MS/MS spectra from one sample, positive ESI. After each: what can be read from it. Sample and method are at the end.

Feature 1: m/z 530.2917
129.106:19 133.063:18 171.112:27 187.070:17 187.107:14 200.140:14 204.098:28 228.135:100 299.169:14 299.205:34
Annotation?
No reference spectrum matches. Formula: undetermined. It comes off at 0.6 min.

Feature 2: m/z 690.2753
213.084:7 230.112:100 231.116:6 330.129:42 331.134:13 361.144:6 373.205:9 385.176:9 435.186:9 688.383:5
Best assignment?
C27H44N7O12S+; most likely C27H43N7O12S as [M+H]+. No structure assigned. Class: Carboxylic acids and derivatives. (p = 0.75). It comes off at 2.8 min.
Peak assignments: 213.084 C4H13N4O6+
Ranked candidates for C27H43N7O12S [M+H]+: 0.11 CSCCC(NC(=O)C(CC(=O)O)NC(=O)C(NC(=O)C(N)CC(=O)O)C(C)C)C(=O)N1CCCC1C(=O)NC(CC(N)=O)C(=O)O (in silico) | 0.89 none of these

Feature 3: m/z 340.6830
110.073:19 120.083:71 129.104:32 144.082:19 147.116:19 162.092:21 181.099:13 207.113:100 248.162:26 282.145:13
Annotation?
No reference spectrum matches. Formula: undetermined. It comes off at 0.7 min.

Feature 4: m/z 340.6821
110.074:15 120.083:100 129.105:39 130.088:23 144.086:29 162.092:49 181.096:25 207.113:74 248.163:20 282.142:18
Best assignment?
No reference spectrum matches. Formula: undetermined. It comes off at 2.7 min.

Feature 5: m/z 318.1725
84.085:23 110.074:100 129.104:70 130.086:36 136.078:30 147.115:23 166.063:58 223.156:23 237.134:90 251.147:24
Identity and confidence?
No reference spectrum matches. Formula: undetermined. It comes off at 0.7 min.

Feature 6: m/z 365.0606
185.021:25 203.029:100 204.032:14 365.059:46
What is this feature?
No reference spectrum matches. Ranked ion formulas (unconfirmed): C15H13N2O9+ (score 0.57, explains 100%). The first would be C15H12N2O9 as [M+H]+. Under C15H13N2O9+: assigned ions: 203.029 C6H7N2O6+, 185.021 C6H5N2O5+. It comes off at 0.3 min.

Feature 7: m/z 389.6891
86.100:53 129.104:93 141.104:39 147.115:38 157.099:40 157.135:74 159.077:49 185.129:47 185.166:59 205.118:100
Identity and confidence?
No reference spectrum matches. Formula: undetermined. Low-mass fragments fit 159.077 C6H11N2O3+. It comes off at 0.6 min.

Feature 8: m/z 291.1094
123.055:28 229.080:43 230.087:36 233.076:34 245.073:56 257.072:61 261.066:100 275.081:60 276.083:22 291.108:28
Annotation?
Best ion formula, uncertain: C16H16N2NaO2+. Some main peaks are unassigned, so the spectrum may be mixed. It comes off at 0.3 min.

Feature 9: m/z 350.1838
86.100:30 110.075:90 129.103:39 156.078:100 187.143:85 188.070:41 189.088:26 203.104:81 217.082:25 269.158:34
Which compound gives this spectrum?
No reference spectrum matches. Formula: undetermined. Low-mass fragments fit 129.103 C6H13N2O+. It comes off at 0.7 min.

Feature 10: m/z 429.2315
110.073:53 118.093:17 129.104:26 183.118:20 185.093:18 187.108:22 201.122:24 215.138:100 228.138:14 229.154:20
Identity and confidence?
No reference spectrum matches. Formula: undetermined. It comes off at 2.7 min.

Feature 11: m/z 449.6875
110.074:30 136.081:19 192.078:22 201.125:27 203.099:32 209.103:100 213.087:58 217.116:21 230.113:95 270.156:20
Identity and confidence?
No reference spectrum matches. Formula: undetermined. It comes off at 2.7 min.

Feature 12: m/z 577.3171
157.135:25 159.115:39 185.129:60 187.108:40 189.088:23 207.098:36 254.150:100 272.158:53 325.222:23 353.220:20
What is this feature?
C24H45N6O10+; most likely C24H44N6O10 as [M+H]+. No structure assigned. Class: Polypeptides. (p = 0.87). It comes off at 2.8 min.
Peak assignments: 272.158 C7H22N5O6+ | 254.150 C12H20N3O3+ | 207.098 C7H15N2O5+ | 187.108 C8H15N2O3+ | 185.129 C9H17N2O2+

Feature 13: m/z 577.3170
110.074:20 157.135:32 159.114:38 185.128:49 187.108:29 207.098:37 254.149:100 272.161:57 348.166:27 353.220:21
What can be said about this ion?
C24H45N6O10+; most likely C24H44N6O10 as [M+H]+. No structure assigned. Class: Polypeptides. (p = 0.86). It comes off at 0.7 min.
Peak assignments: 348.166 C15H26NO8+ | 272.161 C12H22N3O4+ | 187.108 C8H15N2O3+ | 185.128 C9H17N2O2+ | 159.114 C7H15N2O2+ | 157.135 C8H17N2O+

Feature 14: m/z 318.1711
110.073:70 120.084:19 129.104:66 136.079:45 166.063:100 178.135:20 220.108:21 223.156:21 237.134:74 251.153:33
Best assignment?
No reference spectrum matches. Formula: undetermined. It comes off at 2.7 min.

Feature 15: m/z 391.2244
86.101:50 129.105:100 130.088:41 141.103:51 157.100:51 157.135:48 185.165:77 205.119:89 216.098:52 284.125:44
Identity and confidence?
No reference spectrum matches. Formula: undetermined. Low-mass fragments fit 141.103 C7H13N2O+. It comes off at 0.6 min.

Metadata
Sample origin: Homo sapiens
Acquired on: maXis
Study design: Longitudinal sputum samples from six adults with cystic fibrosis were collected over about a year through stable periods, exacerbations and antibiotic treatment. The study examines how the microbiome and metabolome change over time and across disease states.
Preparation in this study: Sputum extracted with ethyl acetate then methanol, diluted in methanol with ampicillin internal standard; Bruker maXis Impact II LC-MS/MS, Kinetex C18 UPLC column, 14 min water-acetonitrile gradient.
Sample: material: sputum; extract: ethyl acetate and methanol; method: Bruker maXis Impact II, C18 reversed-phase LC-MS/MS; clinical group: cystic fibrosis
Title: Longitudinal CF Sputum Samples
MassIVE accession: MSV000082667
